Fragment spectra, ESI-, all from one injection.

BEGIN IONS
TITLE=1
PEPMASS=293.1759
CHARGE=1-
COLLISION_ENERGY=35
221.1538 100 C14H21O2- (C3H4O2 lost)
220.1460 50 C14H20O2-•
236.1045 47 C13H16O4-•
193.1590 26 C13H21O-
96.9596 22
136.0887 20 C9H12O-•
192.1148 19 C12H16O2-•
71.0134 17 C3H3O2-
115.0395 17 C5H7O3-
293.1759 7 precursor
177.0914 7 C11H13O2-
249.1851 6 C16H25O2- (CO2 lost)
134.0605 5
205.1225 5 C13H17O2- (C4H8O2 lost)
61.9879 4
END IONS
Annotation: [M-H]- of C17H26O4; probably CC(C)(C)C1=CC(O)(CCC(=O)O)C=C(C(C)(C)C)C1=O or a near isomer. Likely class: Prenol lipids. Estimated probability 0.82. RT = 2.1 min.
Candidates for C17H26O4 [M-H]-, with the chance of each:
- 0.48 CC(C)(C)C1=CC(O)(CCC(=O)O)C=C(C(C)(C)C)C1=O
- 0.52 not listed

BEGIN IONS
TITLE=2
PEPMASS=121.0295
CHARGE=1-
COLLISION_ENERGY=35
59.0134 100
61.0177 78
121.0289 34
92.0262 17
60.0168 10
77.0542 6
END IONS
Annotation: C7H5O2-; most likely C7H6O2 as [M-H]-. No structure assigned. RT = 2.1 min

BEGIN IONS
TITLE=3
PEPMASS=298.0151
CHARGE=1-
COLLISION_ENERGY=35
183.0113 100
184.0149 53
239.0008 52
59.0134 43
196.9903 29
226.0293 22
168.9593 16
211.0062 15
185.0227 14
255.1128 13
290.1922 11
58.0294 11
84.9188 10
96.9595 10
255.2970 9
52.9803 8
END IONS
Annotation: Small ions: 59.0134 C2H3O2-, 58.0294 C2H4NO-. RT = 2.1 min

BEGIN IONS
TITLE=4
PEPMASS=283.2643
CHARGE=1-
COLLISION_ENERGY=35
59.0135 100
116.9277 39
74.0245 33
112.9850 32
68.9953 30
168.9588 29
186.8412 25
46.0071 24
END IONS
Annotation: C18H35O2-; most likely C18H36O2 as [M-H]-. No structure assigned. Much of the strong signal is not assigned to this ion. RT = 2.1 min

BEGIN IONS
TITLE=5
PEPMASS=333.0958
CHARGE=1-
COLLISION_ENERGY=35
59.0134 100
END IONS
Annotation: Small ions: 59.0134 C2H3O2-. Ranked ion formulas (unconfirmed): C10H22O10P- 0.75. RT = 2.1 min

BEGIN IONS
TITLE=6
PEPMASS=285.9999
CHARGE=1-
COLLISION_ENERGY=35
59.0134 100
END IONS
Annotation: Small ions: 59.0134 C2H3O2-. Ranked ion formulas (unconfirmed): C6H10ClN3O6P- 0.13; C5H10N3O7P2- 0.11. RT = 2.1 min

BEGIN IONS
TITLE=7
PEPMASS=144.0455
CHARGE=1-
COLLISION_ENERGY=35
144.0448 100 precursor
61.9880 20
41.9981 6 CNO-
116.0499 5 C8H6N- (CO lost)
126.0344 3
65.9981 3 C3NO- (C6H6 lost)
41.0029 3 C2HO-
142.0293 2
104.0397 1
115.0419 1
129.0914 1
END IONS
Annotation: The ion is C9H6NO-. Estimated probability 0.99. RT = 2.1 min

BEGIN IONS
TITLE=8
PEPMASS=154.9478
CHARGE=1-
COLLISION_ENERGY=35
59.0134 100 C2H3O2- (O2S2 lost)
80.9648 19 HO3S- (C2H2OS lost)
END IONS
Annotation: C2H3O4S2-; most likely C2H4O4S2 as [M-H]-. No structure assigned. Estimated probability 0.77. The spectrum may be mixed. RT = 2.1 min

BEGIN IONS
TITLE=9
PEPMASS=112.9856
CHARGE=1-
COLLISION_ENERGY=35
68.9954 100 CF3- (CO2 lost)
40.0189 4
END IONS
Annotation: [M-H]- of C2HF3O2; a weak lead is Trifluoroacetic acid, O=C(O)C(F)(F)F or something close to it. Estimated probability 0.52. RT = 2.1 min.
Candidates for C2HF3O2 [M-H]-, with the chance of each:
- 0.49 Trifluoroacetic acid, O=C(O)C(F)(F)F
- 0.51 not listed

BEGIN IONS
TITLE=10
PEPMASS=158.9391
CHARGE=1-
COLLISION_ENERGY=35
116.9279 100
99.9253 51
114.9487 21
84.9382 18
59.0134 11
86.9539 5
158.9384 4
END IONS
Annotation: Likely inorganic or metal-containing ion. Estimated probability 0.80. RT = 2.1 min

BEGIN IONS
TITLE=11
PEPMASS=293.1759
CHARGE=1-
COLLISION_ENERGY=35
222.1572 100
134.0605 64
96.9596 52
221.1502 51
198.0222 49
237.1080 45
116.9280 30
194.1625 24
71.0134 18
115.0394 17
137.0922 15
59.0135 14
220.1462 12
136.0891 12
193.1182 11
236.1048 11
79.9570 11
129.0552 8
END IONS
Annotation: Tentative composition C17H25O4-. Much of the strong signal is not assigned to this ion. RT = 2.2 min

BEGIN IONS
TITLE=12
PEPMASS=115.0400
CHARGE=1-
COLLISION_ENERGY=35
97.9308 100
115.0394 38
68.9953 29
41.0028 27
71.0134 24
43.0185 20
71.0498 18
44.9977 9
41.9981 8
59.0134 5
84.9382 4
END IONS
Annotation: The ion is C5H7O3-. RT = 2.2 min

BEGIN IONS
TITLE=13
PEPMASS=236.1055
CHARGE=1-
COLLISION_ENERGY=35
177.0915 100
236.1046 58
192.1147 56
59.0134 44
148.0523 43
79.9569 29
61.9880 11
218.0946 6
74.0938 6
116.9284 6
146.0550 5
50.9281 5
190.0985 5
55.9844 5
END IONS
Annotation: Losses from the precursor: CO2 to 192.1147. Small ions: 59.0134 C2H3O2-. Ranked ion formulas (unconfirmed): C9H19NO4P- 0.18. RT = 2.2 min

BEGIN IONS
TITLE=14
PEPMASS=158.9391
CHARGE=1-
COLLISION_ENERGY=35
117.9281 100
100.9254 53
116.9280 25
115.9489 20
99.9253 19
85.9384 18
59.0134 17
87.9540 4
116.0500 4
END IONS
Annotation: Likely inorganic or metal-containing ion. Estimated probability 0.80. RT = 2.2 min

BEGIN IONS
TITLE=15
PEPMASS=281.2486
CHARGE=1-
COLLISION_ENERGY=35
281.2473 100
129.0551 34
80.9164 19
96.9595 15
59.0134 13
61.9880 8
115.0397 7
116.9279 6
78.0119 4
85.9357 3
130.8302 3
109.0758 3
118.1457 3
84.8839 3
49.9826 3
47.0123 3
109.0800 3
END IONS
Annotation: The ion is C18H33O2-. A better scan would help confirm this. RT = 2.2 min

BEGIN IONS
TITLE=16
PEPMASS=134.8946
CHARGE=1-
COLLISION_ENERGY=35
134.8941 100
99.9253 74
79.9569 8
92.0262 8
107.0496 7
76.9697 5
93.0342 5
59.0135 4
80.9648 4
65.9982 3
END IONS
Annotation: Not annotated. RT = 2.2 min

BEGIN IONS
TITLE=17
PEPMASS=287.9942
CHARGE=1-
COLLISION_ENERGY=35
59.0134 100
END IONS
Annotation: Small ions: 59.0134 C2H3O2-. Ranked ion formulas (unconfirmed): C8H8N3O5P2- 0.44. RT = 2.2 min

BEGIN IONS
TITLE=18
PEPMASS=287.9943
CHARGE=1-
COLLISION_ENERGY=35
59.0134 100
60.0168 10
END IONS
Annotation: Small ions: 59.0134 C2H3O2-. Ranked ion formulas (unconfirmed): C8H8N3O5P2- 0.36. RT = 2.2 min

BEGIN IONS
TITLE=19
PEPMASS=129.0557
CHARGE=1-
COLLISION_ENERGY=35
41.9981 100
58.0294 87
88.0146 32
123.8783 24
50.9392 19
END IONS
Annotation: The ion is C6H9O3-. Much of the strong signal is not assigned to this ion. RT = 2.2 min

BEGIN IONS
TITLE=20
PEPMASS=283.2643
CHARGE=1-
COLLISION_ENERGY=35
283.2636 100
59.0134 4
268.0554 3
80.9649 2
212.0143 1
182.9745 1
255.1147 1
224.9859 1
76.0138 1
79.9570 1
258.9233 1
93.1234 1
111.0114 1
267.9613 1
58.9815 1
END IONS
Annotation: C18H35O2-; most likely C18H36O2 as [M-H]-. No structure assigned. RT = 2.2 min

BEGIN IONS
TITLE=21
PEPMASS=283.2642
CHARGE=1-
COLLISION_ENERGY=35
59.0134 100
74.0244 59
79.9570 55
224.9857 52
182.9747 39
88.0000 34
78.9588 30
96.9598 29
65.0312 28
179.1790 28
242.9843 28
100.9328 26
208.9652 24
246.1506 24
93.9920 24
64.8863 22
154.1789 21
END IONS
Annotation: The ion is C18H35O2-. Much of the strong signal is not assigned to this ion. RT = 2.2 min

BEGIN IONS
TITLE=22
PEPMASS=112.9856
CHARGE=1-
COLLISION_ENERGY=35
68.9953 100 CF3- (CO2 lost)
END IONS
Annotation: [M-H]- of C2HF3O2; a weak lead is Trifluoroacetic acid, O=C(O)C(F)(F)F or something close to it. Likely class: Carboxylic acids and derivatives. Estimated probability 0.52. RT = 2.2 min.
Candidates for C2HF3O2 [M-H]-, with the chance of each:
- 0.49 Trifluoroacetic acid, O=C(O)C(F)(F)F
- 0.51 not listed

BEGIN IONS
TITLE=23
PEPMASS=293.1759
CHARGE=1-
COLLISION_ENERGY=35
221.1537 100 C14H21O2- (C3H4O2 lost)
220.1460 53 C14H20O2-•
236.1045 52 C13H16O4-•
115.0395 36 C5H7O3-
96.9596 30
193.1590 28 C13H21O-
136.0887 20 C9H12O-•
71.0134 18 C3H3O2-
192.1148 17 C12H16O2-•
177.0913 8 C11H13O2-
293.1755 6 precursor
249.1850 6 C16H25O2- (CO2 lost)
205.1226 6 C13H17O2- (C4H8O2 lost)
END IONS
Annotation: [M-H]- of C17H26O4; probably CC(C)(C)C1=CC(O)(CCC(=O)O)C=C(C(C)(C)C)C1=O or a near isomer. Likely class: Prenol lipids. Estimated probability 0.82. RT = 2.2 min.
Candidates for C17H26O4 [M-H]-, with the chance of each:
- 0.48 CC(C)(C)C1=CC(O)(CCC(=O)O)C=C(C(C)(C)C)C1=O
- 0.52 not listed

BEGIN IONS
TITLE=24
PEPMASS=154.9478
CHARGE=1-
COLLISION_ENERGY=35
59.0134 100 C2H3O2- (O2S2 lost)
80.9647 21 HO3S- (C2H2OS lost)
END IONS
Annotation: C2H3O4S2-; most likely C2H4O4S2 as [M-H]-. No structure assigned. Estimated probability 0.77. The spectrum may be mixed. RT = 2.2 min

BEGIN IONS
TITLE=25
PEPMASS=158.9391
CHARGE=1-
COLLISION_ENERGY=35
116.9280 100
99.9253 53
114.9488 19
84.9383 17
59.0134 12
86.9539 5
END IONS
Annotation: Likely inorganic or metal-containing ion. Estimated probability 0.80. RT = 2.2 min

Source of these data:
Sample origin: Homo sapiens
Acquired on: Thermo Orbitrap Fusion Lumos Tribrid
Sample: treatment: CD19 CAR T cell therapy; clinical group: leukemia, short-term responder to CD19 CAR T therapy; time: day 28 after CAR T infusion; material: bone marrow serum; method: HILIC negative; sample source: Bone marrow serum
Study: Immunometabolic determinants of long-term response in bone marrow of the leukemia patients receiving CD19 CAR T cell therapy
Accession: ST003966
